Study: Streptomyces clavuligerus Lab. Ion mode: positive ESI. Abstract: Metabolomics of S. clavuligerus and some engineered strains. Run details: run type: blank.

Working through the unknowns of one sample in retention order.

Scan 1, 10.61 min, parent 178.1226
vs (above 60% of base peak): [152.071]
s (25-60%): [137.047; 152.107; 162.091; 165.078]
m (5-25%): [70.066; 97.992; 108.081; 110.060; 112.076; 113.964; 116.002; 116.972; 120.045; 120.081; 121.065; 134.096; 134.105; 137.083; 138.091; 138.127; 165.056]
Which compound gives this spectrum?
Ion formula probably C11H16NO+. Much of the strong signal is not assigned to this ion.

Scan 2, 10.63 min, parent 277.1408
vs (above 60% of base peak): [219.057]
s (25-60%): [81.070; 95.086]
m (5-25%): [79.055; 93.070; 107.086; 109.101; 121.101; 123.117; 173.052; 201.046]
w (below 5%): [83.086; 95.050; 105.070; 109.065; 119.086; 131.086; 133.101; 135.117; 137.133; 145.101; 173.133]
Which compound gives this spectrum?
Ion formula probably C14H22NaO4+. The call may need more than this one scan. Much of the strong signal is not assigned to this ion.

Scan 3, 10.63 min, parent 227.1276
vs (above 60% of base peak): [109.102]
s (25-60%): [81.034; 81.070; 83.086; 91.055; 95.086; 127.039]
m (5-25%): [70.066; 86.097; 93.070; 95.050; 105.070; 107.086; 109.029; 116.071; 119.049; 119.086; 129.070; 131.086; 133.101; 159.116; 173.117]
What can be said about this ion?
Losses from the precursor: C5H8O4 to 95.086, C6H10O4 to 81.070. Low-mass fragments fit 173.117 C9H17O3+, 133.101 C10H13+, 127.039 C6H7O3+, 119.086 C9H11+, 109.102 C8H13+, 109.029 C6H5O2+, 107.086 C8H11+, 105.070 C8H9+, 95.086 C7H11+, 95.050 C6H7O+, 93.070 C7H9+, 91.055 C7H7+, 86.097 C5H12N+, 83.086 C6H11+, 81.070 C6H9+, 81.034 C5H5O+.

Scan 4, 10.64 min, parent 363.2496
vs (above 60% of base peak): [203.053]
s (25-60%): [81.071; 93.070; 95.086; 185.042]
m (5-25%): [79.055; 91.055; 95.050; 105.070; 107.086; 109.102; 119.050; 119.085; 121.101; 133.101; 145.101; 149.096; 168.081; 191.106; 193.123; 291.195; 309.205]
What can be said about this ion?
Low-mass fragments fit 149.096 C10H13O+, 145.101 C11H13+, 133.101 C10H13+, 121.101 C9H13+, 119.085 C9H11+, 109.102 C8H13+, 107.086 C8H11+, 105.070 C8H9+, 95.086 C7H11+, 95.050 C6H7O+, 93.070 C7H9+, 91.055 C7H7+, 81.071 C6H9+, 79.055 C6H7+.

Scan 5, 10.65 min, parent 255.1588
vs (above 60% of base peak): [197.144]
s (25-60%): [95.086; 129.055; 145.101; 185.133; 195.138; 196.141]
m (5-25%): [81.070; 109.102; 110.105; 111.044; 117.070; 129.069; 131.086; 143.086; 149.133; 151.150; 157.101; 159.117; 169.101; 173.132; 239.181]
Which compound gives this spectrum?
Ion formula probably C14H23O4+. Confidence 0.60.
Peak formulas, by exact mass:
81.070 C6H9+ loss of C8H14O4
95.086 C7H11+ loss of C7H12O4
109.102 C8H13+ loss of C6H10O4
111.044 C6H7O2+ loss of C8H16O2
117.070 C9H9+ loss of C5H14O4
129.055 C6H9O3+ loss of C8H14O
129.069 C10H9+ loss of C4H14O4
131.086 C10H11+ loss of C4H12O4
143.086 C11H11+ loss of C3H12O4
145.101 C11H13+ loss of C3H10O4
149.133 C11H17+ loss of C3H6O4
157.101 C12H13+ loss of C2H10O4
159.117 C12H15+ loss of C2H8O4
169.101 C13H13+ loss of CH10O4
173.132 C13H17+ loss of CH6O4
195.138 C12H19O2+ loss of C2H4O2

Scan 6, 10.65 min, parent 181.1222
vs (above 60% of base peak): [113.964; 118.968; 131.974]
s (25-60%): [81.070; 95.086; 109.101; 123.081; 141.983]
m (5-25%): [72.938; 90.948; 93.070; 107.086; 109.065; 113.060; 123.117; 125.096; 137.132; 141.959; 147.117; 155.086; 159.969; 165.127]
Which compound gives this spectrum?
Ion formula C11H17O2+; adduct and structure open. Much of the strong signal is not assigned to this ion.

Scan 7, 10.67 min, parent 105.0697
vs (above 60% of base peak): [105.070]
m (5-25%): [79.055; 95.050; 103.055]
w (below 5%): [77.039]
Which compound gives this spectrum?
Ion formula C8H9+; adduct and structure open. Possibly formed in the source.

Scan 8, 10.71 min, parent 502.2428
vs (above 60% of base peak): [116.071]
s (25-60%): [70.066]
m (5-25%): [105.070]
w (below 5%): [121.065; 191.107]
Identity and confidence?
Low-mass fragments fit 116.071 C5H10NO2+, 105.070 C8H9+, 70.066 C4H8N+. Ranked ion formulas (unconfirmed): C27H36NO8+ (100% of fragment height).

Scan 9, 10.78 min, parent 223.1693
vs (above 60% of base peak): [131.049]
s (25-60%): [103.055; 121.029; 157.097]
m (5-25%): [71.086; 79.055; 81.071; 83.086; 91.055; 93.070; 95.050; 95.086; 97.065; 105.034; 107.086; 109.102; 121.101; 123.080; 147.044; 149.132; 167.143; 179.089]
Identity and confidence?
Ion formula probably C14H23O2+.

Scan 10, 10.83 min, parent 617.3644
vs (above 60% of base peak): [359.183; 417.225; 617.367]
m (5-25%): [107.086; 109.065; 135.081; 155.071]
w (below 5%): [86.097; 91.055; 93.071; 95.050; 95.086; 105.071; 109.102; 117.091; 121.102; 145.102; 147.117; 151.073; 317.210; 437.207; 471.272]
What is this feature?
Ion formula probably C33H54NaO9+. Confidence 0.59.
Peak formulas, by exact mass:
91.055 C7H7+
93.071 C7H9+
95.086 C7H11+
105.071 C8H9+
107.086 C8H11+
109.065 C7H9O+
109.102 C8H13+
117.091 C6H13O2+
121.102 C9H13+
135.081 C9H11O+
145.102 C11H13+
147.117 C11H15+
151.073 C7H12NaO2+
155.071 C8H11O3+
317.210 C18H30NaO3+
359.183 C19H28NaO5+
417.225 C22H34NaO6+
471.272 C26H40NaO6+ loss of C7H14O3
617.367 C33H54NaO9+ (precursor)

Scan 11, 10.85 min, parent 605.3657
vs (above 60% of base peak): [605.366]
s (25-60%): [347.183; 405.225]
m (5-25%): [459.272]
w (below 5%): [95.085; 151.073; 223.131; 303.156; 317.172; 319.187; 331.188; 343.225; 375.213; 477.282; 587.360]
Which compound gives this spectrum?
Ranked ion formulas (unconfirmed): C32H54NaO9+ (90% of fragment height). The first would be C32H54O9 as [M+Na]+. Assuming C32H54NaO9+: fragment formulas: 477.282 C25H42NaO7+, 459.272 C25H40NaO6+, 405.225 C21H34NaO6+, 347.183 C18H28NaO5+, 303.156 C16H24NaO4+, 151.073 C7H12NaO2+.

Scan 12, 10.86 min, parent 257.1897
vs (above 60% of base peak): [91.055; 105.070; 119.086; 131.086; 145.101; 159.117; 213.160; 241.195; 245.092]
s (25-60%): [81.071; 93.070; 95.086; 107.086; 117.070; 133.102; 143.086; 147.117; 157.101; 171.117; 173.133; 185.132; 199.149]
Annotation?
Low-mass fragments fit 173.133 C13H17+, 171.117 C13H15+, 159.117 C12H15+, 157.101 C12H13+, 147.117 C11H15+, 145.101 C11H13+, 143.086 C11H11+, 133.102 C10H13+, 131.086 C10H11+, 119.086 C9H11+, 117.070 C9H9+, 107.086 C8H11+, 105.070 C8H9+, 95.086 C7H11+, 93.070 C7H9+, 91.055 C7H7+, 81.071 C6H9+.

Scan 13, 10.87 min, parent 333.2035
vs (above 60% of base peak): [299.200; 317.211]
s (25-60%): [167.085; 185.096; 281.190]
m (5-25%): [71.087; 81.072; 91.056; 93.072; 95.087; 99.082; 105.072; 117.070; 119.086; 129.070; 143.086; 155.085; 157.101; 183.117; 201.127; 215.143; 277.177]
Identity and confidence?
Ion formula C18H30NaO4+; adduct and structure open. This ion alone may not settle the call.

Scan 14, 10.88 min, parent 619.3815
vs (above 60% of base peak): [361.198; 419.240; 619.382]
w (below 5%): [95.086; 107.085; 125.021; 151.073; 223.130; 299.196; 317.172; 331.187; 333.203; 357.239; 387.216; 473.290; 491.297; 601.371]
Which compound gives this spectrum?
Ion formula probably C33H56NaO9+. Confidence 0.69.
Peak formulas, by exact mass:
361.198 C19H30NaO5+
419.240 C22H36NaO6+
619.382 C33H56NaO9+ (precursor)

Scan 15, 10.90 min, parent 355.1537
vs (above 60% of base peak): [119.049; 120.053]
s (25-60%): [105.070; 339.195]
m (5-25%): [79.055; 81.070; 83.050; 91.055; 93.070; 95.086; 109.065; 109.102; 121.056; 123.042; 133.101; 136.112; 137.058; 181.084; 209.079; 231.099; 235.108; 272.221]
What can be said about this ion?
Ion C21H23O5+, likely [M+H]+ of C21H22O5; structure open. Much of the strong signal is not assigned to this ion.

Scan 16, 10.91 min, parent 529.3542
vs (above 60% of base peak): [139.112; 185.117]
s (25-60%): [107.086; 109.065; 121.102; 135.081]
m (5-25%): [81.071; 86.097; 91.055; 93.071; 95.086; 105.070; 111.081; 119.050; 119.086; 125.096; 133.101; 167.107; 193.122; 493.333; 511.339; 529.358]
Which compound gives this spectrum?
Losses from the precursor: 2 H2O to 493.333. Low-mass fragments fit 167.107 C10H15O2+, 139.112 C9H15O+, 135.081 C9H11O+, 133.101 C10H13+, 125.096 C8H13O+, 121.102 C9H13+, 119.086 C9H11+, 111.081 C7H11O+, 109.065 C7H9O+, 107.086 C8H11+, 105.070 C8H9+, 95.086 C7H11+, 93.071 C7H9+, 91.055 C7H7+, 86.097 C5H12N+, 81.071 C6H9+.

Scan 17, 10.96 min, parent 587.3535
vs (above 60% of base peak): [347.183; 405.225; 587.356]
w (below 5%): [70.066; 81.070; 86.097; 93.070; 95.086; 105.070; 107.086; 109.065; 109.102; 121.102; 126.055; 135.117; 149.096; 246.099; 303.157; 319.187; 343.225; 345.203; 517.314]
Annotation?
Low-mass fragments fit 107.086 C8H11+. Ranked ion formulas (unconfirmed): C29H51N2O10+ (90% of fragment height).

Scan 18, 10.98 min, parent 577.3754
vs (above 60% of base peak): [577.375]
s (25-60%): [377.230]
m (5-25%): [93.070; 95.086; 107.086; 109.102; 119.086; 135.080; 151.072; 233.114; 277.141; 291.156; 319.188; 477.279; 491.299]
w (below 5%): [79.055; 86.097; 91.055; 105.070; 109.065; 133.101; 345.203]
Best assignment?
Low-mass fragments fit 135.080 C9H11O+, 133.101 C10H13+, 119.086 C9H11+, 109.102 C8H13+, 109.065 C7H9O+, 107.086 C8H11+, 105.070 C8H9+, 95.086 C7H11+, 93.070 C7H9+, 91.055 C7H7+, 86.097 C5H12N+, 79.055 C6H7+.

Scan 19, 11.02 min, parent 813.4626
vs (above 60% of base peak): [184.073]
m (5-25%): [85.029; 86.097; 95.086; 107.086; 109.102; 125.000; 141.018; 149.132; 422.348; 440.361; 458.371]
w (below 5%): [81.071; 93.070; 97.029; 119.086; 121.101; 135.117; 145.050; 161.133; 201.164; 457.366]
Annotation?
Low-mass fragments fit 149.132 C11H17+, 109.102 C8H13+, 107.086 C8H11+, 95.086 C7H11+, 86.097 C5H12N+, 85.029 C4H5O2+.

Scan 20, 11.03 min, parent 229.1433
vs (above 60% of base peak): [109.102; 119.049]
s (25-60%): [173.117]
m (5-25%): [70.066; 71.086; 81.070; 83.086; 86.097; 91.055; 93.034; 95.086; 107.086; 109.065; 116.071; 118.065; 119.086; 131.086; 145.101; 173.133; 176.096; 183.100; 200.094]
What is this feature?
Losses from the precursor: C6H10O4 to 83.086. Low-mass fragments fit 173.117 C9H17O3+, 118.065 C8H8N+, 109.102 C8H13+, 109.065 C7H9O+, 107.086 C8H11+, 95.086 C7H11+, 86.097 C5H12N+, 83.086 C6H11+, 81.070 C6H9+, 71.086 C5H11+, 70.066 C4H8N+.

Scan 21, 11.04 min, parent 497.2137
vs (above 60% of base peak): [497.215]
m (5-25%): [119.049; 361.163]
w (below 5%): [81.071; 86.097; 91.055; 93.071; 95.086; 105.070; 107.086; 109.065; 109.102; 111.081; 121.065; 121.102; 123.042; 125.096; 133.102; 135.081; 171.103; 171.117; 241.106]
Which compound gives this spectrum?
Ion formula probably C26H34NaO8+. Confidence 0.59.
Peak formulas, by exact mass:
81.071 C6H9+
91.055 C7H7+
93.071 C7H9+
95.086 C7H11+
105.070 C8H9+
107.086 C8H11+
109.065 C7H9O+
109.102 C8H13+
111.081 C7H11O+
119.049 C8H7O+
121.065 C8H9O+
121.102 C9H13+
123.042 C5H8NaO2+
125.096 C8H13O+
133.102 C10H13+
135.081 C9H11O+
171.117 C13H15+
241.106 C10H18NaO5+
361.163 C18H26NaO6+ loss of C8H8O2
497.215 C26H34NaO8+ (precursor)

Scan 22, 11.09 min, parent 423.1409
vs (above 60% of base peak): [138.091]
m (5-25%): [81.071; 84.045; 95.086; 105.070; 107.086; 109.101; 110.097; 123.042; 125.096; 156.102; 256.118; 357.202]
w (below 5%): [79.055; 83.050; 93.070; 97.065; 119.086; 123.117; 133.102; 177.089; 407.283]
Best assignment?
Low-mass fragments fit 156.102 C8H14NO2+, 138.091 C8H12NO+, 125.096 C8H13O+, 110.097 C7H12N+, 109.101 C8H13+, 107.086 C8H11+, 105.070 C8H9+, 95.086 C7H11+, 84.045 C4H6NO+, 81.071 C6H9+.
